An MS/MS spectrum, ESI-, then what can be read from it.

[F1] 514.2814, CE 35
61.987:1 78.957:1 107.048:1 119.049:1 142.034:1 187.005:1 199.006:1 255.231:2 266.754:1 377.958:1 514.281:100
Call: Tentative composition C26H44NO7S-. A better scan would help confirm this. Retention time: 1.9 min.

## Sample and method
Species: Mus musculus
Mass spectrometer: Thermo Q Exactive Orbitrap
Sample: treatment: 13C-glucose infusion of dam for 3 hours; health: normal pregnancy (euglycemic); material: maternal serum; time: embryonic day 12; genotype: wild type dam
Study: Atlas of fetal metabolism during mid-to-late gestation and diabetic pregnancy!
